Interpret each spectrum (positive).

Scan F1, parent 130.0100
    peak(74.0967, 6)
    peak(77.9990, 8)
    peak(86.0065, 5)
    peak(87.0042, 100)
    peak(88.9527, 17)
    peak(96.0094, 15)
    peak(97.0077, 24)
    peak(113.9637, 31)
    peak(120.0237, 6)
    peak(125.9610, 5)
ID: Losses from the precursor: HNCO to 87.0042. No confident formula. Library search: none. It comes off at 1.5 min.

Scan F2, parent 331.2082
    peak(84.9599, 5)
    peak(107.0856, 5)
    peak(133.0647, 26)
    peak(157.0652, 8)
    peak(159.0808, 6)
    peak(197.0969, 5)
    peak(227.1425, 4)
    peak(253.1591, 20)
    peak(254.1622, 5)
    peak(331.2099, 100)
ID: Ion formula probably C15H32NaO6+. This ion alone may not settle the call. It comes off at 3.0 min.

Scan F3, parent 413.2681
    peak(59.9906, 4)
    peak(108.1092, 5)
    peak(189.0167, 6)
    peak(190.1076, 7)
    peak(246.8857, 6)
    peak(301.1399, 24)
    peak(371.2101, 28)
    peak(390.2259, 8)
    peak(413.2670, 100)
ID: Ion formula probably C24H38NaO4+. This ion alone may not settle the call. It comes off at 4.4 min.

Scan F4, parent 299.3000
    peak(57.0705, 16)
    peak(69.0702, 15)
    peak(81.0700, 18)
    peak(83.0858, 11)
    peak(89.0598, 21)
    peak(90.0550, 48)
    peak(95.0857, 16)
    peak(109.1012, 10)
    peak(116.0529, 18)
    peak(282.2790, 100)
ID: Low-mass fragments fit 95.0857 C7H11+, 90.0550 C3H8NO2+, 89.0598 C4H9O2+, 83.0858 C6H11+, 81.0700 C6H9+, 69.0702 C5H9+, 57.0705 C4H9+. Often a marker: 89.0598 (polyethylene glycol unit); isomers are possible. No confident formula. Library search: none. It comes off at 5.2 min.

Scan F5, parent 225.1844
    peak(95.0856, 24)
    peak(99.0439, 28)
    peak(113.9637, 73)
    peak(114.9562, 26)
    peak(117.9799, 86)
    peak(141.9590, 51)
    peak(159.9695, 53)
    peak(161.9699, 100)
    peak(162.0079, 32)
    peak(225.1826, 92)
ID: Low-mass fragments fit 99.0439 C5H7O2+, 95.0856 C7H11+. No confident formula. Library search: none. It comes off at 5.3 min.

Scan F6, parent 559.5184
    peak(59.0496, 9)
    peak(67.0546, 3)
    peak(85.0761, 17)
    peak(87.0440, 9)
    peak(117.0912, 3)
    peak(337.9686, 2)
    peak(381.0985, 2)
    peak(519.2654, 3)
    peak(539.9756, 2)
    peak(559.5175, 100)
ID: [M+Na]+ of C34H68N2O2; a weak lead is N-[2-(hexadecanoylamino)ethyl]hexadecanamide, CCCCCCCCCCCCCCCC(=O)NCCNC(=O)CCCCCCCCCCCCCCC or something close to it. This ion alone may not settle the call. It comes off at 5.8 min.
Fragment ions: m/z 559.5175 C34H68N2NaO2+ (precursor); m/z 117.0912 C6H13O2+; m/z 87.0440 C4H7O2+; m/z 85.0761 C4H9N2+; m/z 67.0546 C5H7+; m/z 59.0496 C3H7O+

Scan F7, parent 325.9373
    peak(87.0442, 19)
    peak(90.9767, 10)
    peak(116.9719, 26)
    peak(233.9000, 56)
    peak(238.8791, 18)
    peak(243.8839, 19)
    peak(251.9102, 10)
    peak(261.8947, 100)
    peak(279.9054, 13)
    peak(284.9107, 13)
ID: Likely inorganic or metal-containing ion. It comes off at 6.8 min.

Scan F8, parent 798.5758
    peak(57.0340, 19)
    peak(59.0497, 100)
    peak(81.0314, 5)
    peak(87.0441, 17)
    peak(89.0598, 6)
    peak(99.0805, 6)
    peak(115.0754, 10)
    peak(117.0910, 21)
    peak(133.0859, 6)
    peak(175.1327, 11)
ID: Low-mass fragments fit 133.0859 C6H13O3+, 117.0910 C6H13O2+, 115.0754 C6H11O2+, 99.0805 C6H11O+, 89.0598 C4H9O2+, 87.0441 C4H7O2+, 59.0497 C3H7O+, 57.0340 C3H5O+. No confident formula. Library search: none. It comes off at 7.6 min.

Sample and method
Organism: Homo sapiens
Acquired on: Q Exactive
Sample: material: standard mix of compounds; run type: standard; method: C18 positive ESI, Q Exactive
Data set: Amerindians UrbanizationGradient
Accession: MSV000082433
